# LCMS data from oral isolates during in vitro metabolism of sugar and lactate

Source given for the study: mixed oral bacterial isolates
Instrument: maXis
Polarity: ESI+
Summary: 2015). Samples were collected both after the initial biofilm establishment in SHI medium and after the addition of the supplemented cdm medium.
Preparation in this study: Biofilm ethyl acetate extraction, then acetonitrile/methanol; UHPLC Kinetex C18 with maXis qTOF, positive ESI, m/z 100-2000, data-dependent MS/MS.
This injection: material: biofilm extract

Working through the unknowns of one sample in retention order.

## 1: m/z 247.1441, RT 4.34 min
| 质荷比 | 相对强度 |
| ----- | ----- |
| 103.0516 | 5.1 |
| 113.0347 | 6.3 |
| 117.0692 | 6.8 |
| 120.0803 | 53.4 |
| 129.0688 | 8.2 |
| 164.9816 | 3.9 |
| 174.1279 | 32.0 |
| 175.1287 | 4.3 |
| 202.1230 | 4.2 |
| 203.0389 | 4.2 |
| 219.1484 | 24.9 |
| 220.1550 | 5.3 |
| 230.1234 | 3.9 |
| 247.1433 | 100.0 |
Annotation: Best ion formula, uncertain: C14H19N2O2+. Estimated probability 0.81.
Fragment ions: 103.0516: C3H7N2O2+; 113.0347: C4H5N2O2+; 117.0692: C9H9+; 120.0803: C8H10N+; 129.0688: C10H9+; 174.1279: C12H16N+ (loss of C2H3NO2); 202.1230: C13H16NO+ (loss of CH3NO); 219.1484: C13H19N2O+ (loss of CO); 247.1433: C14H19N2O2+ precursor

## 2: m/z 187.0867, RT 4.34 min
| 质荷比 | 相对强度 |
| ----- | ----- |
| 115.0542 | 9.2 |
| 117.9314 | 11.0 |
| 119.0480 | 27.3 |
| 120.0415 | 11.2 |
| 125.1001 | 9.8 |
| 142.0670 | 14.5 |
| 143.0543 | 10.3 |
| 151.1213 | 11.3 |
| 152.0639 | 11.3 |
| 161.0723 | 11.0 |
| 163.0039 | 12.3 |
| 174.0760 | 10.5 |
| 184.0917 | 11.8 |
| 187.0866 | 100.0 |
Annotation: No formula scored well. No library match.

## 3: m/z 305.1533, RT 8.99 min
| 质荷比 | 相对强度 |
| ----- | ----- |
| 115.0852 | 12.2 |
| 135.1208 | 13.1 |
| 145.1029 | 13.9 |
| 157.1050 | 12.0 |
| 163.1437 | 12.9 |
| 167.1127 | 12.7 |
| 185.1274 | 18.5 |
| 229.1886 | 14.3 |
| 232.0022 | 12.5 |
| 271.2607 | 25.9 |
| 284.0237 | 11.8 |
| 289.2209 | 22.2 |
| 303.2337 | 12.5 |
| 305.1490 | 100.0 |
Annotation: By mass alone: 115.0852 C5H11N2O+. No formula scored well. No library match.

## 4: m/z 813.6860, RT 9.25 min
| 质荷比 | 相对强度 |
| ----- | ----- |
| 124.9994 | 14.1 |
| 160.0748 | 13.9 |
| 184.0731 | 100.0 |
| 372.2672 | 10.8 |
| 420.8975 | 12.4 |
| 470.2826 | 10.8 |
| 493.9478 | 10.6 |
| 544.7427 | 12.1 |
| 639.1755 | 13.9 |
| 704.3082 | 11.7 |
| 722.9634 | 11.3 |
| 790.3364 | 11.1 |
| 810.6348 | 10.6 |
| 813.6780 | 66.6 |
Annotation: Probably SM 42:2;O2, C47H93N2O6P, as [M+H]+. Estimated probability 0.74.
Fragment ions: 160.0748: C10H10NO+; 184.0731: C5H15NO4P+; 813.6780: C47H94N2O6P+ precursor

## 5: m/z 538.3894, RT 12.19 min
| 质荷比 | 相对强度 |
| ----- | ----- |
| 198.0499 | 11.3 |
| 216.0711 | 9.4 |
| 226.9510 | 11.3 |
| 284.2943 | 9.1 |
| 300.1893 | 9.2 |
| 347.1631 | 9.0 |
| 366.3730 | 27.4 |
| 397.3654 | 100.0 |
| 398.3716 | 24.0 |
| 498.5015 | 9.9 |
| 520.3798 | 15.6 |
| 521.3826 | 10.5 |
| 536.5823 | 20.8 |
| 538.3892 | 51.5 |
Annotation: Best ion formula, uncertain: C27H57NO7P+. Estimated probability 0.60.
Fragment ions: 198.0499: C5H13NO5P+; 284.2943: C18H38NO+; 300.1893: C12H31NO5P+; 366.3730: C24H48NO+; 397.3654: C25H49O3+; 520.3798: C27H55NO6P+ (loss of H2O); 538.3892: C27H57NO7P+ precursor

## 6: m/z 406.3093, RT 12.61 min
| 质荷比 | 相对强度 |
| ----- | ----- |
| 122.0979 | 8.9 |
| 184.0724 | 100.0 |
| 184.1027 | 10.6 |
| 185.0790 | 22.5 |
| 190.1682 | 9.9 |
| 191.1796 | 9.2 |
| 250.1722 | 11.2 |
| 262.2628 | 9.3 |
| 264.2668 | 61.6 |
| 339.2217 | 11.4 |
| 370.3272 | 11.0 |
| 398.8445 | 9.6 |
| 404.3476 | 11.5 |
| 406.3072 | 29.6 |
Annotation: Mass differences fit HCl to 370.3272. By mass alone: 122.0979 C8H12N+. Ranked ion formulas (unconfirmed): C21H45NO4P+, score 0.34. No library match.

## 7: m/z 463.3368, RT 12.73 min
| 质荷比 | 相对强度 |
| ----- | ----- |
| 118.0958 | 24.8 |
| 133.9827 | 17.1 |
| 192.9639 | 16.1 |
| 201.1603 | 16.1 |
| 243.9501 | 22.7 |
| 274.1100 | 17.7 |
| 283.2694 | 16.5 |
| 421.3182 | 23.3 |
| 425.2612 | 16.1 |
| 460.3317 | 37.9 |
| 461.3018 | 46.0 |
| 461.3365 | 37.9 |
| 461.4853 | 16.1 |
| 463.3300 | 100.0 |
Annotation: Mass differences fit C6H12O6 to 283.2694. By mass alone: 118.0958 C4H12N3O+. No formula scored well. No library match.

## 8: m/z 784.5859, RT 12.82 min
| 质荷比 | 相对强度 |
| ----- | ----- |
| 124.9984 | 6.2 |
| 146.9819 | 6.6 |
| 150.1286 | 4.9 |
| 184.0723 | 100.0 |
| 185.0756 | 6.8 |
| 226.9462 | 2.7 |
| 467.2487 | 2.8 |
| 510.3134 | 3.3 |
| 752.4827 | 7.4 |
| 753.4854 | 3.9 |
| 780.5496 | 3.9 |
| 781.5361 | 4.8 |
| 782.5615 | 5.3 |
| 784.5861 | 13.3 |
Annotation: Likely formula C44H82NO8P ([M+H]+, ion C44H83NO8P+). Estimated probability 0.94.
Fragment ions: 124.9984: C2H6O4P+; 150.1286: C10H16N+; 184.0723: C5H15NO4P+; 784.5861: C44H83NO8P+ precursor
